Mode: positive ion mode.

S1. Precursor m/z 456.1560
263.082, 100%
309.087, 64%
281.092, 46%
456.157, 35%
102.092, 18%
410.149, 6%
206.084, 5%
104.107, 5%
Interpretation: Likely formula C26H21N3O5 ([M+H]+, ion C26H22N3O5+). Estimated probability 0.88. Observed at 460 s.
Ranked candidates for C26H21N3O5 [M+H]+: O=C(NC(Cc1ccccc1)C(=O)O)c1cc2c([nH]c3ccccc32)c(-c2ccc(CO)o2)n1 (in silico) (21%) | something else (79%)
Assigned peaks: 456.157 C26H22N3O5+ (precursor) | 410.149 C25H20N3O3+ | 309.087 C17H13N2O4+ | 281.092 C16H13N2O3+ | 263.082 C16H11N2O2+

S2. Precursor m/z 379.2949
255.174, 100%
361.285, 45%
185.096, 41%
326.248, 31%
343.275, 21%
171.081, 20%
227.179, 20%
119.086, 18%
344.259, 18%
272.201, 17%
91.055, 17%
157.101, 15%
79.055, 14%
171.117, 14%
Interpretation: Likely formula C22H38N2O3 ([M+H]+, ion C22H39N2O3+). Estimated probability 0.85. Observed at 463 s.
Assigned peaks: 361.285 C22H37N2O2+ | 344.259 C22H34NO2+ | 343.275 C22H35N2O+ | 326.248 C22H32NO+ | 185.096 C13H13O+ | 171.117 C13H15+ | 171.081 C12H11O+ | 157.101 C12H13+ | 119.086 C9H11+ | 91.055 C7H7+ | 79.055 C6H7+

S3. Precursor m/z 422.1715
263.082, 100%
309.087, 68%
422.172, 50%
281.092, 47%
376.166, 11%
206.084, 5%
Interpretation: Likely formula C23H23N3O5 ([M+H]+, ion C23H24N3O5+). Estimated probability 0.88. Observed at 465 s.
Ranked candidates for C23H23N3O5 [M+H]+: CC(C)CC(NC(=O)c1cc2c([nH]c3ccccc32)c(-c2ccc(CO)o2)n1)C(=O)O (in silico) (11%) | CCC(C)C(NC(=O)c1cc2c([nH]c3ccccc32)c(-c2ccc(CO)o2)n1)C(=O)O (in silico) (8%) | something else (81%)
Assigned peaks: 422.172 C23H24N3O5+ (precursor) | 376.166 C22H22N3O3+ | 309.087 C17H13N2O4+ | 281.092 C16H13N2O3+ | 263.082 C16H11N2O2+

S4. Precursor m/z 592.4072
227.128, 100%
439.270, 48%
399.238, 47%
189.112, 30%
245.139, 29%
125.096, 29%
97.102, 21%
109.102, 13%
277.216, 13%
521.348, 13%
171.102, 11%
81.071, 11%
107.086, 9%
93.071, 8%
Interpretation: Fragments with one fitting formula: 125.096 C8H13O+, 109.102 C8H13+, 107.086 C8H11+, 97.102 C7H13+, 93.071 C7H9+, 81.071 C6H9+. No formula scored well. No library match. Observed at 466 s.

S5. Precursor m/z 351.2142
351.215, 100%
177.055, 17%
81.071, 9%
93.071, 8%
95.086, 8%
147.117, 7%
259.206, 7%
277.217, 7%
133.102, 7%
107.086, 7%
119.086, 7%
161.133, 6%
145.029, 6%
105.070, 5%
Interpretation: Likely formula C18H32O5 ([M+Na]+, ion C18H32NaO5+). This ion alone may not settle the call. Estimated probability 0.81. Observed at 477 s.
Assigned peaks: 351.215 C18H32NaO5+ (precursor) | 277.217 C18H29O2+ | 259.206 C18H27O+ | 161.133 C12H17+ | 147.117 C11H15+ | 133.102 C10H13+ | 119.086 C9H11+ | 107.086 C8H11+ | 105.070 C8H9+ | 95.086 C7H11+ | 93.071 C7H9+ | 81.071 C6H9+

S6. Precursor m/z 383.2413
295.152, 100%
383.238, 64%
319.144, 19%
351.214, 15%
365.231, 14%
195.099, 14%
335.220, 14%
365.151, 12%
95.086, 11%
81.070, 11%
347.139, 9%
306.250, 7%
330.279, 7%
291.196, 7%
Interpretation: Neutral losses: H2O to 365.231. Fragments with one fitting formula: 95.086 C7H11+, 81.070 C6H9+. Candidate ion formulas, none certain: C19H36NaO6+, score 0.29. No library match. Observed at 479 s.

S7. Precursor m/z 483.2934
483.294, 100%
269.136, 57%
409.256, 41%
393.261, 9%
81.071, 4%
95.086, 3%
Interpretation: Candidate ion formulas, none certain: C24H44NaO8+, score 0.57; C21H43N2O10+, score 0.14. Top candidate: [M+Na]+ of C24H44O8. Under C24H44NaO8+: fragments: 409.256 C21H38NaO6+, 393.261 C21H38NaO5+, 269.136 C12H22NaO5+, 95.086 C7H11+, 81.071 C6H9+. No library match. Observed at 482 s.

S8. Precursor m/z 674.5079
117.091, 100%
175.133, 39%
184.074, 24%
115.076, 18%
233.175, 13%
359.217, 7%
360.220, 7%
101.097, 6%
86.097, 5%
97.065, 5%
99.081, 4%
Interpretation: Tentatively PPG (11), CC(O)COC(C)COC(C)COC(C)COC(C)COC(C)COC(C)COC(C)COC(C)COC(C)COC(C)CO (C33H68O12, [M+NH4]+). Class: Organooxygen compounds. Estimated probability 0.69. Observed at 484 s.
Ranked candidates for C33H68O12 [M+NH4]+: PPG (11), CC(O)COC(C)COC(C)COC(C)COC(C)COC(C)COC(C)COC(C)COC(C)COC(C)COC(C)CO (69%) | something else (31%)
Assigned peaks: 233.175 C12H25O4+ | 184.074 C9H12O4+• | 175.133 C9H19O3+ | 117.091 C6H13O2+ | 115.076 C6H11O2+ | 101.097 C6H13O+ | 99.081 C6H11O+ | 97.065 C6H9O+

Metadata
Source: Mus musculus
MS platform: Q Exactive
Study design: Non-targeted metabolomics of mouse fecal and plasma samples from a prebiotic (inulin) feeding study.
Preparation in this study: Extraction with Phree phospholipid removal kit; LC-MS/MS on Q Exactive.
Extract: Phree phospholipid removal kit
Treatment: inulin prebiotic
Project: Plasma and Fecal Samples
Keywords: metabolomics, plasma
